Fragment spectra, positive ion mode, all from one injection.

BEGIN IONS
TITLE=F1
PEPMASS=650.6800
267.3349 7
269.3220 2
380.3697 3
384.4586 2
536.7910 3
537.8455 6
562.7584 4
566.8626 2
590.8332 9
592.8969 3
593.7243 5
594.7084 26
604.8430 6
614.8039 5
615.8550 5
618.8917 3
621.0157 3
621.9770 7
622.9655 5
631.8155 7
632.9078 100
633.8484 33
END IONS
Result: Tentative composition C43H88NO2+. This scan alone may not settle the call. Eluted at 67.8 min.

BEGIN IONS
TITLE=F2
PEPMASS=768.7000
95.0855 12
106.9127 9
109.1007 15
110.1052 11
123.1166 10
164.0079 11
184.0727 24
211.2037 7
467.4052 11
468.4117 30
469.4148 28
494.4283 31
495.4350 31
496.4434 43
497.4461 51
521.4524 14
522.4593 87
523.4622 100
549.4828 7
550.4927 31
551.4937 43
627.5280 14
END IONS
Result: Fragments with one fitting formula: 123.1166 C9H15+, 109.1007 C8H13+, 95.0855 C7H11+. Eluted at 68.8 min.

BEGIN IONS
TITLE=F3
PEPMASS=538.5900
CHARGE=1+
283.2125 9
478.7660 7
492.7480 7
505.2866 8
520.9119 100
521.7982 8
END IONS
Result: Tentative composition C36H76NO+. Eluted at 68.6 min.

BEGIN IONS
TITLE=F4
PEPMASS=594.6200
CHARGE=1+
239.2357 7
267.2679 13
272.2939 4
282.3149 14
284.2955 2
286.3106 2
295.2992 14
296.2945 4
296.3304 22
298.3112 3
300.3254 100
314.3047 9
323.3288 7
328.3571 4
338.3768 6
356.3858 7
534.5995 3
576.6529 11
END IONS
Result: Reads as inorganic or metal-containing ion. This scan alone may not settle the call. Eluted at 68.1 min.

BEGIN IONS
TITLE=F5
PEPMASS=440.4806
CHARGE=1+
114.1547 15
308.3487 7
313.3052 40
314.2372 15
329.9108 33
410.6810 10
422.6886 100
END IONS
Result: Tentative composition C29H62NO+. Some main peaks are unassigned, so the spectrum may be mixed. Eluted at 68.8 min.

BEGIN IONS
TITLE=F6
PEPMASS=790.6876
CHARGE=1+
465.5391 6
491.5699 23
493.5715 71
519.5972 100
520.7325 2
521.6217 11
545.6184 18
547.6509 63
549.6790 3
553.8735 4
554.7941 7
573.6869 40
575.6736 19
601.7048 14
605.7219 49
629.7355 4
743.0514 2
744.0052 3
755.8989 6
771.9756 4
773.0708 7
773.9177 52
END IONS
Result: Composition C49H92NO6+; not identified further. This scan alone may not settle the call. Eluted at 68.2 min.

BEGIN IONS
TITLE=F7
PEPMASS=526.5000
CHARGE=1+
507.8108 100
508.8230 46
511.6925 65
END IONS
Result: Reads as inorganic or metal-containing ion. This scan alone may not settle the call. Eluted at 68.2 min.

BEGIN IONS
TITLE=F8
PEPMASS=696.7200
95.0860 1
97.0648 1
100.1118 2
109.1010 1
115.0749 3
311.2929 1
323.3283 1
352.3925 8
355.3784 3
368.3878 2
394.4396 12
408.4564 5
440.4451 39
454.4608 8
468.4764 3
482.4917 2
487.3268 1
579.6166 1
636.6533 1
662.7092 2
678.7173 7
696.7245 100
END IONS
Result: Formula candidates: C45H94NO3+ (84% of fragment height). Eluted at 67.9 min.

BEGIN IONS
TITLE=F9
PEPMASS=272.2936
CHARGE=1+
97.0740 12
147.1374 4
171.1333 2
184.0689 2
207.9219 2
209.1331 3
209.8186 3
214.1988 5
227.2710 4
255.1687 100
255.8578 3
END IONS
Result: Tentative composition C17H38NO+. This scan alone may not settle the call. Some main peaks are unassigned, so the spectrum may be mixed. Eluted at 68.9 min.

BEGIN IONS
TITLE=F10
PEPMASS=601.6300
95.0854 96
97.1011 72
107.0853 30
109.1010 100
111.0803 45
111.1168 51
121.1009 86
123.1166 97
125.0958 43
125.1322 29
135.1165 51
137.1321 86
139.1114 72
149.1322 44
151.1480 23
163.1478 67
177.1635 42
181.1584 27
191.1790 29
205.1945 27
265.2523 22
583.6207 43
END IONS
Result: Precursor loses H2O to 583.6207. Fragments with one fitting formula: 163.1478 C12H19+, 151.1480 C11H19+, 149.1322 C11H17+, 137.1321 C10H17+, 135.1165 C10H15+, 125.1322 C9H17+, 123.1166 C9H15+, 121.1009 C9H13+, 111.1168 C8H15+, 109.1010 C8H13+, 107.0853 C8H11+, 97.1011 C7H13+, 95.0854 C7H11+. Formula candidates: C42H81O+ (96% of fragment height). Eluted at 68.7 min.

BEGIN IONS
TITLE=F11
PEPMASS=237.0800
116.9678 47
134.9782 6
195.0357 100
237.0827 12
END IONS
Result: Likely calcium adduct ion: CaC8H21O3S+. Eluted at 68.6 min.

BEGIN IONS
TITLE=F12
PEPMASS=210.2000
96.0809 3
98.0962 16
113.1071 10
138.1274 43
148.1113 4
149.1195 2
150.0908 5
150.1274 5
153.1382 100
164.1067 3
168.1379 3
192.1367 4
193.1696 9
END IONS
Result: No confident match or formula. Eluted at 67.8 min.

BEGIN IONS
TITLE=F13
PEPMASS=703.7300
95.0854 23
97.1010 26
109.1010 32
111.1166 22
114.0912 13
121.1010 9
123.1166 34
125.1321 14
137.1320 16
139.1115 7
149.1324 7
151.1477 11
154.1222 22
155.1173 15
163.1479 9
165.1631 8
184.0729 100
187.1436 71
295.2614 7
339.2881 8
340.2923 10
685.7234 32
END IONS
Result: Precursor loses H2O to 685.7234. Fragments with one fitting formula: 165.1631 C12H21+, 163.1479 C12H19+, 151.1477 C11H19+, 149.1324 C11H17+, 137.1320 C10H17+, 125.1321 C9H17+, 123.1166 C9H15+, 121.1010 C9H13+, 111.1166 C8H15+, 109.1010 C8H13+, 97.1010 C7H13+, 95.0854 C7H11+. Eluted at 68.8 min.

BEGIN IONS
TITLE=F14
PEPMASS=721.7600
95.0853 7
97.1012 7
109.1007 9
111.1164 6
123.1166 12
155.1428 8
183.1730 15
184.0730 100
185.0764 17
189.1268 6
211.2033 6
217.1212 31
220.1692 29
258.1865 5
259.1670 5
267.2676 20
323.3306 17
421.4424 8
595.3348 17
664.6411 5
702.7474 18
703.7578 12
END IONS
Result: Fragments with one fitting formula: 123.1166 C9H15+, 111.1164 C8H15+, 109.1007 C8H13+, 97.1012 C7H13+, 95.0853 C7H11+. Eluted at 68.7 min.

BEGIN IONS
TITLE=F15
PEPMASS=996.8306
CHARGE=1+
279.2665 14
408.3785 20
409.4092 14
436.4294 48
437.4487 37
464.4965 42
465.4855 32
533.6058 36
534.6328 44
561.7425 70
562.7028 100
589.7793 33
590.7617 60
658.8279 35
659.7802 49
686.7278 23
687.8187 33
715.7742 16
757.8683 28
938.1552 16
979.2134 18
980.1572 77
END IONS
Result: Tentative composition C59H115NO8P+. This scan alone may not settle the call. Eluted at 68.7 min.

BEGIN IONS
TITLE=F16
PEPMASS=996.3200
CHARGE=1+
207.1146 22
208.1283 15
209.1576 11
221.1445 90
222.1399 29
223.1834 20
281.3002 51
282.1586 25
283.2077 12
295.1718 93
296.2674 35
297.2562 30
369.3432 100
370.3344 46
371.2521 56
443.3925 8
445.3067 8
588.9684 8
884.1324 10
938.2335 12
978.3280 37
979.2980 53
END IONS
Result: Reads as siloxane background ion. This scan alone may not settle the call. Eluted at 68.4 min.

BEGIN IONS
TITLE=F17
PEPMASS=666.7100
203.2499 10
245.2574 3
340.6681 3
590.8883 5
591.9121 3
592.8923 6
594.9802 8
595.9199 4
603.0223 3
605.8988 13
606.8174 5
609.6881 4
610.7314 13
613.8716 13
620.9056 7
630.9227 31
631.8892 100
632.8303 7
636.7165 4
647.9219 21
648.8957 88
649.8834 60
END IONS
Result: Tentative composition C44H92NO2+. This scan alone may not settle the call. Eluted at 68.4 min.

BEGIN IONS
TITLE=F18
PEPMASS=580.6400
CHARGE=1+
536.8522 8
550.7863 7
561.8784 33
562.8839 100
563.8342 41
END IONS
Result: Composition C39H82NO+; not identified further. This scan alone may not settle the call. Eluted at 68.1 min.

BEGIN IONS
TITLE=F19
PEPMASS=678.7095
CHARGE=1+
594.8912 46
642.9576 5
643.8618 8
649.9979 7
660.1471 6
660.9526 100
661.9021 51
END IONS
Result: Reads as inorganic or metal-containing ion. This scan alone may not settle the call. Eluted at 68.3 min.

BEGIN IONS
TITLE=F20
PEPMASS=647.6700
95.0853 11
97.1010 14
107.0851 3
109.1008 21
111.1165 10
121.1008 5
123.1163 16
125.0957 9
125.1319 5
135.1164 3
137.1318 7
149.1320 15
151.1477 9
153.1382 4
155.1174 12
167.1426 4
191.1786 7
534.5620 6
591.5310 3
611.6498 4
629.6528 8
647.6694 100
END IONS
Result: Likely formula C44H86O2 ([M+H]+, ion C44H87O2+). Eluted at 67.8 min.
Peak formulas, by exact mass: m/z 95.0853 C7H11+; m/z 97.1010 C7H13+; m/z 107.0851 C8H11+; m/z 109.1008 C8H13+; m/z 111.1165 C8H15+; m/z 121.1008 C9H13+; m/z 123.1163 C9H15+; m/z 125.0957 C8H13O+; m/z 125.1319 C9H17+; m/z 135.1164 C10H15+; m/z 137.1318 C10H17+; m/z 149.1320 C11H17+; m/z 151.1477 C11H19+; m/z 167.1426 C11H19O+; m/z 191.1786 C14H23+; m/z 611.6498 C44H83+ loss of 2 H2O; m/z 647.6694 C44H87O2+ precursor

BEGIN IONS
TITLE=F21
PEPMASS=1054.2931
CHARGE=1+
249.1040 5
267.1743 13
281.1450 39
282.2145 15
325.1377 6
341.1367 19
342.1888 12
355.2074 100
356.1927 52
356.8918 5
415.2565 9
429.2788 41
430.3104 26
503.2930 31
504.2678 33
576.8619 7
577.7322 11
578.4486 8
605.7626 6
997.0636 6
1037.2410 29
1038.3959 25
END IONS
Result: Reads as siloxane background ion. This scan alone may not settle the call. Eluted at 68.5 min.

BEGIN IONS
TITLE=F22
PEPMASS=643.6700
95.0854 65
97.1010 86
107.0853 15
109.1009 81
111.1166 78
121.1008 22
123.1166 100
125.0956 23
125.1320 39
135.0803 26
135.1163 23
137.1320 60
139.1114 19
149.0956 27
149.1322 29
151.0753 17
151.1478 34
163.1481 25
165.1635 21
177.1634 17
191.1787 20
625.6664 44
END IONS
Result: Fragments with one fitting formula: 165.1635 C12H21+, 163.1481 C12H19+, 151.1478 C11H19+, 149.1322 C11H17+, 137.1320 C10H17+, 135.1163 C10H15+, 125.1320 C9H17+, 123.1166 C9H15+, 121.1008 C9H13+, 111.1166 C8H15+, 109.1009 C8H13+, 107.0853 C8H11+, 97.1010 C7H13+, 95.0854 C7H11+. Formula candidates: C45H87O+ (97% of fragment height). Eluted at 68.7 min.

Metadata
Source: Homo sapiens
Mass spectrometer: LTQ Orbitrap Velos
Study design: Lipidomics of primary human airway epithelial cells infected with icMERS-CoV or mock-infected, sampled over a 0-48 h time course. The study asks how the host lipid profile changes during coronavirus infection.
Sample metadata: material: primary human airway epithelial cells; time: 0 h; treatment: mock infection; method: lipidomics LC-MS/MS positive mode, HSS T3 column, LTQ Orbitrap Velos
Study: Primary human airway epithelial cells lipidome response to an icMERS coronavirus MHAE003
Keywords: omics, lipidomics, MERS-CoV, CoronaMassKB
